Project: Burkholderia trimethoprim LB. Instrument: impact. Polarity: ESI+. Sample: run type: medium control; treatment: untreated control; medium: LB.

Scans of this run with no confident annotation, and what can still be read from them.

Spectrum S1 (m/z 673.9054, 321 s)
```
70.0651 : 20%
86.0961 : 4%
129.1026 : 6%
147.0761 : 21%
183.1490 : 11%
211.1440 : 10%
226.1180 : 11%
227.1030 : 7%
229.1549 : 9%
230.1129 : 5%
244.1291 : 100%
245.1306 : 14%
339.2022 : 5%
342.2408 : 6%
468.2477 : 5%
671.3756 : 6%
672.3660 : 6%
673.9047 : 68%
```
Small ions: 147.0761 C5H11N2O3+, 129.1026 C6H13N2O+, 70.0651 C4H8N+. Commonly read as 70.0651 (proline immonium), though other structures fit.

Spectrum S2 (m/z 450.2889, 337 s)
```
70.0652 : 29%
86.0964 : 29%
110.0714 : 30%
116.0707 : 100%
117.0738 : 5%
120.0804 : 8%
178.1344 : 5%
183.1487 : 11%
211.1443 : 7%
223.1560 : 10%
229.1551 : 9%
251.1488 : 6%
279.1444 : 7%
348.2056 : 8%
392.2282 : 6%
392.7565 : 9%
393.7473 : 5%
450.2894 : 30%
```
Small ions: 116.0707 C5H10NO2+, 110.0714 C5H8N3+, 86.0964 C5H12N+, 70.0652 C4H8N+. Commonly read as 110.0714 (histidine immonium), 86.0964 (leucine or isoleucine immonium), 70.0652 (proline immonium), though other structures fit.

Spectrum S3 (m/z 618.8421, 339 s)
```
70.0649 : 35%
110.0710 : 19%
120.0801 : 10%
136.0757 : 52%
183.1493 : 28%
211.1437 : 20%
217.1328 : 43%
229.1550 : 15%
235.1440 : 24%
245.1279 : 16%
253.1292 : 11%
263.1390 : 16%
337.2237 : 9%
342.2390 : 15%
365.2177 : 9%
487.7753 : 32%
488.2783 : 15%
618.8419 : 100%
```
Small ions: 110.0710 C5H8N3+, 70.0649 C4H8N+. Commonly read as 110.0710 (histidine immonium), 70.0649 (proline immonium), though other structures fit.

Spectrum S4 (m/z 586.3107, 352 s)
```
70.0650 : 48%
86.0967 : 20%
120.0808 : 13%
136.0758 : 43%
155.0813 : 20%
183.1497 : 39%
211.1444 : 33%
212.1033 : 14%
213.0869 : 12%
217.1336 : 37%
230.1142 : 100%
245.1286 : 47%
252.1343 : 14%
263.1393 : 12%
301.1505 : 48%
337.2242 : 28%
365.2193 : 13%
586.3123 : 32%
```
Small ions: 136.0758 C8H10NO+, 86.0967 C5H12N+, 70.0650 C4H8N+. Commonly read as 136.0758 (tyrosine immonium), 86.0967 (leucine or isoleucine immonium), 70.0650 (proline immonium), though other structures fit.

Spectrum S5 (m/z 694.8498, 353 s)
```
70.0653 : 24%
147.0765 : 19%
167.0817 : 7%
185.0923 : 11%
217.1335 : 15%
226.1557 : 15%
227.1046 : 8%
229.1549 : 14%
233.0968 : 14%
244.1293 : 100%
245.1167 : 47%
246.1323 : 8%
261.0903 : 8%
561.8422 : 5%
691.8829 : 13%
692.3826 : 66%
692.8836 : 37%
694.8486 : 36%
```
Small ions: 167.0817 C8H11N2O2+, 147.0765 C5H11N2O3+, 70.0653 C4H8N+. Commonly read as 70.0653 (proline immonium), though other structures fit.

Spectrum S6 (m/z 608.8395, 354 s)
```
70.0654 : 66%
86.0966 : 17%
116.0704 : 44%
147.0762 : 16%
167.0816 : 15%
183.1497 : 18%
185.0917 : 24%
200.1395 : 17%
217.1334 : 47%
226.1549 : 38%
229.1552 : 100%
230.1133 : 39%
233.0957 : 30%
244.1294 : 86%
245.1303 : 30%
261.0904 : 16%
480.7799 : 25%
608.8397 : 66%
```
Small ions: 147.0762 C5H11N2O3+, 116.0704 C5H10NO2+, 86.0966 C5H12N+, 70.0654 C4H8N+. Commonly read as 86.0966 (leucine or isoleucine immonium), 70.0654 (proline immonium), though other structures fit.

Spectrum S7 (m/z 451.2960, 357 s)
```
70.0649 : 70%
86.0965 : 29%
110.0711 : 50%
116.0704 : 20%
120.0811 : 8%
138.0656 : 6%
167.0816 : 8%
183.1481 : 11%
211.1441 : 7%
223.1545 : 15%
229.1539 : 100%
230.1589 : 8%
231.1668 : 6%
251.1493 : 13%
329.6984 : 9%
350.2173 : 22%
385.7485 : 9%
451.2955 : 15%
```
Small ions: 167.0816 C8H11N2O2+, 138.0656 C6H8N3O+, 116.0704 C5H10NO2+, 110.0711 C5H8N3+, 86.0965 C5H12N+, 70.0649 C4H8N+. Commonly read as 110.0711 (histidine immonium), 86.0965 (leucine or isoleucine immonium), 70.0649 (proline immonium), though other structures fit.

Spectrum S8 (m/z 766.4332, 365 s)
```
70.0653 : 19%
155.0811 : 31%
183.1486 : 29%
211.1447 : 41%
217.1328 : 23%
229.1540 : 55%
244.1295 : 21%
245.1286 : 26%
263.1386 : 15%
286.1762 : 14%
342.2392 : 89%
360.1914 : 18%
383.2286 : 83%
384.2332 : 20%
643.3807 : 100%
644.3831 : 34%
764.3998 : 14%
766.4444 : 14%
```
Small ions: 70.0653 C4H8N+. Commonly read as 70.0653 (proline immonium), though other structures fit.

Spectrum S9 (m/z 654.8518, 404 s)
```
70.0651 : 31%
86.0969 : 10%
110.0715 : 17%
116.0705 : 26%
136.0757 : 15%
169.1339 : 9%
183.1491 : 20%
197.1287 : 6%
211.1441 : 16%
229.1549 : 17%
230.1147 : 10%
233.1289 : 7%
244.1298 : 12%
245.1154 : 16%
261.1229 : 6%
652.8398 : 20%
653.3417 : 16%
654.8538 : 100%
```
Small ions: 169.1339 C9H17N2O+, 116.0705 C5H10NO2+, 86.0969 C5H12N+, 70.0651 C4H8N+. Commonly read as 86.0969 (leucine or isoleucine immonium), 70.0651 (proline immonium), though other structures fit.

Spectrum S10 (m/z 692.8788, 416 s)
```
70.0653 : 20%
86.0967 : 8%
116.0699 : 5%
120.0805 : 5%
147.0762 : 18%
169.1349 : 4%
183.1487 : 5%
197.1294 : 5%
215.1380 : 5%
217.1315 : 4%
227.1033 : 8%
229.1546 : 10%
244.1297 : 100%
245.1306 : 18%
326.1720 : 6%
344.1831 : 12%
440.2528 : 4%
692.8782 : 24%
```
Small ions: 147.0762 C5H11N2O3+, 86.0967 C5H12N+, 70.0653 C4H8N+. Commonly read as 70.0653 (proline immonium), though other structures fit.

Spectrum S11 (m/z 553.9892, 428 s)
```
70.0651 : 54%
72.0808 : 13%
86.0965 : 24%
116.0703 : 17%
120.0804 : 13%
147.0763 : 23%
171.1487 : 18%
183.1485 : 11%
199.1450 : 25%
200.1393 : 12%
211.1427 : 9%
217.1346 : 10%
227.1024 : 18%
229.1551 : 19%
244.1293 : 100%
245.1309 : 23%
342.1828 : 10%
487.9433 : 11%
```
Small ions: 147.0763 C5H11N2O3+, 116.0703 C5H10NO2+, 86.0965 C5H12N+, 72.0808 C4H10N+, 70.0651 C4H8N+. Commonly read as 86.0965 (leucine or isoleucine immonium), 70.0651 (proline immonium), though other structures fit.

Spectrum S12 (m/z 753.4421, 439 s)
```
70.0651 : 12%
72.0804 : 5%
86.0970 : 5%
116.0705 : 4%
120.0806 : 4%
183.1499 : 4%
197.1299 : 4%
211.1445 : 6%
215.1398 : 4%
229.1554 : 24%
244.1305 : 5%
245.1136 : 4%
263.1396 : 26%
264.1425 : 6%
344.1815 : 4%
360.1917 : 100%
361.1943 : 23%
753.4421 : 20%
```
Small ions: 72.0804 C4H10N+, 70.0651 C4H8N+.

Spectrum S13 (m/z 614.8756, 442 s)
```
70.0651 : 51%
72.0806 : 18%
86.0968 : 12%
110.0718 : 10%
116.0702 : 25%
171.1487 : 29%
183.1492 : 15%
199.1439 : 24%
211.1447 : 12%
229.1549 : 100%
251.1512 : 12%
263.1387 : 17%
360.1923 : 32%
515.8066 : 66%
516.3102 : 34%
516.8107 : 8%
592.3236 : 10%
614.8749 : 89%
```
Small ions: 116.0702 C5H10NO2+, 86.0968 C5H12N+, 72.0806 C4H10N+, 70.0651 C4H8N+. Commonly read as 70.0651 (proline immonium), though other structures fit.

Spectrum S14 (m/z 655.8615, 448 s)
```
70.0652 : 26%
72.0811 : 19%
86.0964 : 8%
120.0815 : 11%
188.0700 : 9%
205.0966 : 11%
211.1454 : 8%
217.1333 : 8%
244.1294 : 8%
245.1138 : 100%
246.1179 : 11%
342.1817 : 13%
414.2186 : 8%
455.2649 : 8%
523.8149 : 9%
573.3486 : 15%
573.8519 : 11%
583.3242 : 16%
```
Small ions: 86.0964 C5H12N+, 72.0811 C4H10N+, 70.0652 C4H8N+. Commonly read as 70.0652 (proline immonium), though other structures fit.

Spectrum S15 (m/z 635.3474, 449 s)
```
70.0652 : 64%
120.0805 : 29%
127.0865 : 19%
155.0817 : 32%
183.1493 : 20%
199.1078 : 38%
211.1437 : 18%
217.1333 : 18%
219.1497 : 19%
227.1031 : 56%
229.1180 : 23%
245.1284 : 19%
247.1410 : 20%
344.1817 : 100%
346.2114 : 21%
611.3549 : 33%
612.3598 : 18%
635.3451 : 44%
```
Small ions: 155.0817 C7H11N2O2+, 70.0652 C4H8N+. Commonly read as 70.0652 (proline immonium), though other structures fit.

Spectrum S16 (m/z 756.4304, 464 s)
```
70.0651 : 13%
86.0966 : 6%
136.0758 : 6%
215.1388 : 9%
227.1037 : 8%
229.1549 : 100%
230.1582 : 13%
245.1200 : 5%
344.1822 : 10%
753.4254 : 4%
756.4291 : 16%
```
Small ions: 136.0758 C8H10NO+, 86.0966 C5H12N+, 70.0651 C4H8N+.

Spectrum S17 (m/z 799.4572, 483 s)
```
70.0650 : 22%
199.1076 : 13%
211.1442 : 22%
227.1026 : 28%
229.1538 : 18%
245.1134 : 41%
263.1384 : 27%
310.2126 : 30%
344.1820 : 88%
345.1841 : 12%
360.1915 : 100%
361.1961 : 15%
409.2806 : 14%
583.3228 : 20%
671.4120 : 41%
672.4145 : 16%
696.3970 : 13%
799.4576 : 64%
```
Small ions: 70.0650 C4H8N+. Commonly read as 70.0650 (proline immonium), though other structures fit.

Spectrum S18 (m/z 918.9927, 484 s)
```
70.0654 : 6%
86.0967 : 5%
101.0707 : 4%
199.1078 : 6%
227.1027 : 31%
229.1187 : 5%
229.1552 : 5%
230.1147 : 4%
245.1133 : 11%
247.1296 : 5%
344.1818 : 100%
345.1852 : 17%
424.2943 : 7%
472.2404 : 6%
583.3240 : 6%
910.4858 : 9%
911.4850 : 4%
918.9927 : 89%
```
Small ions: 86.0967 C5H12N+, 70.0654 C4H8N+.

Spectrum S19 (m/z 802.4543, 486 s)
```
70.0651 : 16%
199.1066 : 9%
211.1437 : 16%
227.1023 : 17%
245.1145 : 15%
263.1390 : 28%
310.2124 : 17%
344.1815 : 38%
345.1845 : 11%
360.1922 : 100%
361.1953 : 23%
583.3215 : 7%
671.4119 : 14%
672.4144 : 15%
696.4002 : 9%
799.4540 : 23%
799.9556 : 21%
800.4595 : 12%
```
Small ions: 70.0651 C4H8N+. Commonly read as 70.0651 (proline immonium), though other structures fit.

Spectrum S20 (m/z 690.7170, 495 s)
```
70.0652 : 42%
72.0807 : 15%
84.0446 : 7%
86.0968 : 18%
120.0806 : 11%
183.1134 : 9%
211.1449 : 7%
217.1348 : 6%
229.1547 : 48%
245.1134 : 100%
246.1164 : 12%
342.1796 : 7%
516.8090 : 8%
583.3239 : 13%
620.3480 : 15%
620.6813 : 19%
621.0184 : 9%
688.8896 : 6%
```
Small ions: 86.0968 C5H12N+, 84.0446 C4H6NO+, 72.0807 C4H10N+, 70.0652 C4H8N+. Commonly read as 86.0968 (leucine or isoleucine immonium), 70.0652 (proline immonium), though other structures fit.

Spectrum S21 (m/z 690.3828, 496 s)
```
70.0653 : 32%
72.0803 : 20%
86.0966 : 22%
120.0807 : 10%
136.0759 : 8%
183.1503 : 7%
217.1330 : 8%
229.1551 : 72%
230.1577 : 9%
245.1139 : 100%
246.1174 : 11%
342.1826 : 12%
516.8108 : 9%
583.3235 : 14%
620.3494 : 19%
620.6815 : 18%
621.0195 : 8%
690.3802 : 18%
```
Small ions: 136.0759 C8H10NO+, 86.0966 C5H12N+, 72.0803 C4H10N+, 70.0653 C4H8N+. Commonly read as 86.0966 (leucine or isoleucine immonium), 70.0653 (proline immonium), though other structures fit.

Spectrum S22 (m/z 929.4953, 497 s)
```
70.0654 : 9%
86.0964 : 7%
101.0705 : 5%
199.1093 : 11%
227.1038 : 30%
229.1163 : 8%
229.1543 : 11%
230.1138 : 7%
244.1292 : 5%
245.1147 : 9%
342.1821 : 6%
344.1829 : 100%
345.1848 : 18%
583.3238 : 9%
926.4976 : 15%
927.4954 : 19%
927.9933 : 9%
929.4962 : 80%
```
Small ions: 86.0964 C5H12N+, 70.0654 C4H8N+.

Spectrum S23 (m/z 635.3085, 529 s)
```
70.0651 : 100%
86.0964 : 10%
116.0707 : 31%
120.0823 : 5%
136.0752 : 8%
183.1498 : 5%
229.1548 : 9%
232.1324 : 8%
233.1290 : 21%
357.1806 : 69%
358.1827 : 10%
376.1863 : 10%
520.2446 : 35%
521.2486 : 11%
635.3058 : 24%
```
Likely formula C34H42N4O8 ([M+H]+, ion C34H43N4O8+).
Peak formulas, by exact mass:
635.3058: precursor
520.2446: C29H34N3O6+
376.1863: C19H26N3O5+
357.1806: C20H25N2O4+
233.1290: C13H17N2O2+
229.1548: C11H21N2O3+
136.0752: C8H10NO+
116.0707: C5H10NO2+
86.0964: C5H12N+
70.0651: C4H8N+

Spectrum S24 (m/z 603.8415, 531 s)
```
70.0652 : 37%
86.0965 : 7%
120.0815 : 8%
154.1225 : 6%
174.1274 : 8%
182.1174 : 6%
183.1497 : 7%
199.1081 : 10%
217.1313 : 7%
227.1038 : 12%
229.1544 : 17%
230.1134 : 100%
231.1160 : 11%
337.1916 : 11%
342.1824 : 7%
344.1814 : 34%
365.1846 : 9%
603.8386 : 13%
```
Small ions: 174.1274 C12H16N+, 86.0965 C5H12N+, 70.0652 C4H8N+. Commonly read as 70.0652 (proline immonium), though other structures fit.

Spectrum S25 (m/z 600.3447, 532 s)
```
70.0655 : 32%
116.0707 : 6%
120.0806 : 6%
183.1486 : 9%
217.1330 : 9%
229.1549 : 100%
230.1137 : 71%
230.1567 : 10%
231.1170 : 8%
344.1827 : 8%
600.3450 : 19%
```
Small ions: 116.0707 C5H10NO2+, 70.0655 C4H8N+. Commonly read as 70.0655 (proline immonium), though other structures fit.
